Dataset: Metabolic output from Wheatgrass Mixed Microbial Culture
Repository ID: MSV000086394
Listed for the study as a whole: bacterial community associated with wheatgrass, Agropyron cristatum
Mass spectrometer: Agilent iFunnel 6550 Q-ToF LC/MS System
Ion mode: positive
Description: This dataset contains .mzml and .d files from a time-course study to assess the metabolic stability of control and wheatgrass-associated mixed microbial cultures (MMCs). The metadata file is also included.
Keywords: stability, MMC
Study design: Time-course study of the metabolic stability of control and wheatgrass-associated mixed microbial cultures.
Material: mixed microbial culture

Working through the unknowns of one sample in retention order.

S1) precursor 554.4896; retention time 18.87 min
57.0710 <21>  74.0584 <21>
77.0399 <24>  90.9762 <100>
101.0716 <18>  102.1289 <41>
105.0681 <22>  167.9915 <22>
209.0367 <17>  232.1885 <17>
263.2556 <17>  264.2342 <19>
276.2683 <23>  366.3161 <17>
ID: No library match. No confident formula.

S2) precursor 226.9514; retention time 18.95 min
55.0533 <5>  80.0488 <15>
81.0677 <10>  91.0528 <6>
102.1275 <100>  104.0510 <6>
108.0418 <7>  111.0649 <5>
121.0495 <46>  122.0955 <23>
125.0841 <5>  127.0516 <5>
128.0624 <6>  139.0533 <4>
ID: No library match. No confident formula.

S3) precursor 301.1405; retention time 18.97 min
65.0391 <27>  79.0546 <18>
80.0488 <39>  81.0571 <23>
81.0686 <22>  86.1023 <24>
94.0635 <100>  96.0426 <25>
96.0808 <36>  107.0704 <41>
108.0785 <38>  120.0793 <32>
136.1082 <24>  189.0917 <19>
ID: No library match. No confident formula. By mass alone: 107.0704 C4H11O3+, 96.0808 C6H10N+, 80.0488 C5H6N+, 79.0546 C6H7+, 65.0391 C5H5+.

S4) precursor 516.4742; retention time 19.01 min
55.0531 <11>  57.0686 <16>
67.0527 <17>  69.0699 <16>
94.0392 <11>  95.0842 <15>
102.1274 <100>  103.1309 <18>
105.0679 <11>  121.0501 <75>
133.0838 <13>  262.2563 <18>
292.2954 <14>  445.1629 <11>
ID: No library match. No confident formula. By mass alone: 102.1274 C6H16N+, 94.0392 C4H4N3+, 69.0699 C5H9+.

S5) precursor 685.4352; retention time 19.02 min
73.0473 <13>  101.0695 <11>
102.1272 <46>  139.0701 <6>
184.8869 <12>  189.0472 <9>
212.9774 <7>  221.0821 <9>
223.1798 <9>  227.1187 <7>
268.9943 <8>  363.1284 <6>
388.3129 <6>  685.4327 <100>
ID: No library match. No confident formula. By mass alone: 102.1272 C6H16N+.

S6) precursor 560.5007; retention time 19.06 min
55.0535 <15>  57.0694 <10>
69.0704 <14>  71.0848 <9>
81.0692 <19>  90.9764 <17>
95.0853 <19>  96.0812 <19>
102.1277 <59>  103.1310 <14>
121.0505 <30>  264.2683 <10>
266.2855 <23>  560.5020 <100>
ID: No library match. No confident formula. By mass alone: 121.0505 C5H5N4+, 102.1277 C6H16N+, 96.0812 C6H10N+, 95.0853 C7H11+, 81.0692 C6H9+, 71.0848 C5H11+, 69.0704 C5H9+, 57.0694 C4H9+, 55.0535 C4H7+.

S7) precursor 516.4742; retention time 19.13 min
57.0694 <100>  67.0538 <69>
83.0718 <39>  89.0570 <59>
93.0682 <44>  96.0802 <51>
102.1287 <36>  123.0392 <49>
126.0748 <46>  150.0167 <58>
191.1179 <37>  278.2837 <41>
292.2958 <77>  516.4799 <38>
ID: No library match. No confident formula. By mass alone: 96.0802 C6H10N+, 67.0538 C5H7+, 57.0694 C4H9+.

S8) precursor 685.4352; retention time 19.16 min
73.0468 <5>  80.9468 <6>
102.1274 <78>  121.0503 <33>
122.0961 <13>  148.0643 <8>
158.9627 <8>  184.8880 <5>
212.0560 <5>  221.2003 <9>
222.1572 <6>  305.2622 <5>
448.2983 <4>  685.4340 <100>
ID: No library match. No confident formula. By mass alone: 122.0961 C8H12N+, 102.1274 C6H16N+.

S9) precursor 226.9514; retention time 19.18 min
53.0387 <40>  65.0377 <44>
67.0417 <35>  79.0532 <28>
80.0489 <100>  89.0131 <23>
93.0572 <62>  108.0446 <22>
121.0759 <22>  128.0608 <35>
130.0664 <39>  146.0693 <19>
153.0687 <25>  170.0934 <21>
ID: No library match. No confident formula.

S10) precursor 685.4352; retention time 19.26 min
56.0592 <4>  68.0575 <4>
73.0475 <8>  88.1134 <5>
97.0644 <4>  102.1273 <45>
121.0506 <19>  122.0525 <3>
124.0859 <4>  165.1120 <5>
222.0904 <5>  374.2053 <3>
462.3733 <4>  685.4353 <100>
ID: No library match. No confident formula. By mass alone: 121.0506 C5H5N4+, 102.1273 C6H16N+.

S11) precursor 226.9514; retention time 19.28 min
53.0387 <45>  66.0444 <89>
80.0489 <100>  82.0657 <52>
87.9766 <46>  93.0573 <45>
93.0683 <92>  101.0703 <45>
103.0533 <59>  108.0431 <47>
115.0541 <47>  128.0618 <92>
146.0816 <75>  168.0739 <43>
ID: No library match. No confident formula.

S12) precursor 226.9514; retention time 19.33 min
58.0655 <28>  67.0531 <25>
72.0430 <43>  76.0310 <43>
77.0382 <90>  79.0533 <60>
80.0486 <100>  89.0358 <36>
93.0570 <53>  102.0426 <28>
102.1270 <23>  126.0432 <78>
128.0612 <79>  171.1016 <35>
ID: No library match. No confident formula.

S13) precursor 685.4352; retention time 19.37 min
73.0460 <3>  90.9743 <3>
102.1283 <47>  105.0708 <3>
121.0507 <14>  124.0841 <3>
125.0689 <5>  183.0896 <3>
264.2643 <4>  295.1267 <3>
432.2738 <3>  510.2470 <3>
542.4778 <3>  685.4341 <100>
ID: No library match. No confident formula. By mass alone: 121.0507 C5H5N4+, 102.1283 C6H16N+.

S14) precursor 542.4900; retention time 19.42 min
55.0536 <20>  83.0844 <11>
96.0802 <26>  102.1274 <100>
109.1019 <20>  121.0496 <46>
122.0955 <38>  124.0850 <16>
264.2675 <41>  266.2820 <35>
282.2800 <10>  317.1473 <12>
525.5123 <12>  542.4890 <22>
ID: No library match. No confident formula. By mass alone: 122.0955 C8H12N+, 102.1274 C6H16N+, 96.0802 C6H10N+, 55.0536 C4H7+.

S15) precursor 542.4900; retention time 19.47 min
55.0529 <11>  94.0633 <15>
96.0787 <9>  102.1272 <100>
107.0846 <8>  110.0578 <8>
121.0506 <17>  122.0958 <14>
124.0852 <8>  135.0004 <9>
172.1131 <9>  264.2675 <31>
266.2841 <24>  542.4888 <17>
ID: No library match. No confident formula. By mass alone: 122.0958 C8H12N+, 121.0506 C5H5N4+, 107.0846 C8H11+, 102.1272 C6H16N+.

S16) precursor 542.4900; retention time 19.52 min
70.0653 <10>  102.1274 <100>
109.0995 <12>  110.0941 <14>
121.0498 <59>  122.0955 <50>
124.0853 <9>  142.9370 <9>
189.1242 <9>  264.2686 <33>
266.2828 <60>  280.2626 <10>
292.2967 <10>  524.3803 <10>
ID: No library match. No confident formula. By mass alone: 122.0955 C8H12N+, 102.1274 C6H16N+, 70.0653 C4H8N+.

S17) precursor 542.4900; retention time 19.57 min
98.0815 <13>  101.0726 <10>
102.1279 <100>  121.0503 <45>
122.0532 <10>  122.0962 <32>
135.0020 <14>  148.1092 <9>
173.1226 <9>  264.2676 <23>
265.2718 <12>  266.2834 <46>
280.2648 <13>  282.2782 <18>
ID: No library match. No confident formula. By mass alone: 122.0962 C8H12N+, 102.1279 C6H16N+.

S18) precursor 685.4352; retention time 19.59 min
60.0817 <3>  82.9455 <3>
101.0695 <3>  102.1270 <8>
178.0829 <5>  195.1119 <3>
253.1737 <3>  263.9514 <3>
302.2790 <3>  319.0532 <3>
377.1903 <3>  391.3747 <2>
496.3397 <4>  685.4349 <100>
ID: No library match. No confident formula. By mass alone: 102.1270 C6H16N+.

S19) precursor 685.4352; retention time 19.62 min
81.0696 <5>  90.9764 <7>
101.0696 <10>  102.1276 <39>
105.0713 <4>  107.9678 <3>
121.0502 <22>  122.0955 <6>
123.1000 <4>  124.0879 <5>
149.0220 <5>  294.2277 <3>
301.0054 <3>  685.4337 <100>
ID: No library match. No confident formula. By mass alone: 122.0955 C8H12N+, 102.1276 C6H16N+, 81.0696 C6H9+.

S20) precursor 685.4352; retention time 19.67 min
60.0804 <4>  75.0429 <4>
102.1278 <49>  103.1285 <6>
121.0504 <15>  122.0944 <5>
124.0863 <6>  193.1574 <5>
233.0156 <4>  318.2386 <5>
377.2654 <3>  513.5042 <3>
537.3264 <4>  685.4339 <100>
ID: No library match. No confident formula. By mass alone: 124.0863 C6H10N3+, 102.1278 C6H16N+, 60.0804 C3H10N+.

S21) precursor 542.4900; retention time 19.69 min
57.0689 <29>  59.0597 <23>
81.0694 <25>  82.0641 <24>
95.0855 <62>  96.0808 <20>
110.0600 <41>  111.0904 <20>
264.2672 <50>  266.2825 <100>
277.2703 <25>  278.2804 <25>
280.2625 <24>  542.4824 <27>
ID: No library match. No confident formula. By mass alone: 110.0600 C6H8NO+, 96.0808 C6H10N+, 95.0855 C7H11+, 81.0694 C6H9+, 59.0597 C2H7N2+.

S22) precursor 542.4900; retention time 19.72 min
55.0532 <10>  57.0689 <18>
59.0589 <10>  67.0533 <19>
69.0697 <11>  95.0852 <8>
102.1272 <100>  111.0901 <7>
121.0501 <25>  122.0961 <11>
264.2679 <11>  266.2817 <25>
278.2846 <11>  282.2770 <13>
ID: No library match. No confident formula. By mass alone: 122.0961 C8H12N+, 102.1272 C6H16N+, 95.0852 C7H11+, 69.0697 C5H9+.

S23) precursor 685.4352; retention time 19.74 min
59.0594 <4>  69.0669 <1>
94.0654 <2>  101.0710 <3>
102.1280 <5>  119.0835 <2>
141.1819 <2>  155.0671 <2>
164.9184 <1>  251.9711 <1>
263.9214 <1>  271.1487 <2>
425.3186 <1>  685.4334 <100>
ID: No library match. No confident formula. By mass alone: 102.1280 C6H16N+, 101.0710 C4H9N2O+, 94.0654 C6H8N+.

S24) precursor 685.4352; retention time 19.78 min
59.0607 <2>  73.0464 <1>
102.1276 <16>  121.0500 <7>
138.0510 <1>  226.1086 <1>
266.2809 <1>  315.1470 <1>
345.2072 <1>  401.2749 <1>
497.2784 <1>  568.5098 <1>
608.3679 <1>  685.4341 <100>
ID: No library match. No confident formula. By mass alone: 102.1276 C6H16N+, 59.0607 C2H7N2+.

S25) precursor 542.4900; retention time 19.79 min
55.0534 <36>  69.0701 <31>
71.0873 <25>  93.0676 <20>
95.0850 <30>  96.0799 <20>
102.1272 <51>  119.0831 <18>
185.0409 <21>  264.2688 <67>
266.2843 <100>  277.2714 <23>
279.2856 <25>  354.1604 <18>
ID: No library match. No confident formula. By mass alone: 102.1272 C6H16N+, 96.0799 C6H10N+, 95.0850 C7H11+, 69.0701 C5H9+, 55.0534 C4H7+.

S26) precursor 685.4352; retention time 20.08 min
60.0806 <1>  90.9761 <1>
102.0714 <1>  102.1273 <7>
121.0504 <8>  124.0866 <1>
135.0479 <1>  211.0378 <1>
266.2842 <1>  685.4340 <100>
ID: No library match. No confident formula. By mass alone: 124.0866 C6H10N3+, 102.1273 C6H16N+, 60.0806 C3H10N+.

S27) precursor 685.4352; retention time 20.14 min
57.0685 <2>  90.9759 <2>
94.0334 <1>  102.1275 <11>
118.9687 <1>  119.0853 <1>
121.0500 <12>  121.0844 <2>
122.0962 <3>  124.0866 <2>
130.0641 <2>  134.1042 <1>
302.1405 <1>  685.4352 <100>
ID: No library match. No confident formula. By mass alone: 124.0866 C6H10N3+, 122.0962 C8H12N+, 119.0853 C9H11+, 102.1275 C6H16N+.

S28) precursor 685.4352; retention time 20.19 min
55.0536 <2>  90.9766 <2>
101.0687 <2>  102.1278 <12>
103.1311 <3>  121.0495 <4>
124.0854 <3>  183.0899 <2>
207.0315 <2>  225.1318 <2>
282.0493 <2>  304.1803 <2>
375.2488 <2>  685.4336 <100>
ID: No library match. No confident formula. By mass alone: 121.0495 C4H9O4+, 102.1278 C6H16N+, 55.0536 C4H7+.

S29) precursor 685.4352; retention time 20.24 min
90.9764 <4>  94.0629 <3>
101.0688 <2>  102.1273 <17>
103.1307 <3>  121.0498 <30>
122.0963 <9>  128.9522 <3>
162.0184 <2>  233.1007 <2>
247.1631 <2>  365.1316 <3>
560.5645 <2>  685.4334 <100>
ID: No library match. No confident formula. By mass alone: 122.0963 C8H12N+, 102.1273 C6H16N+.
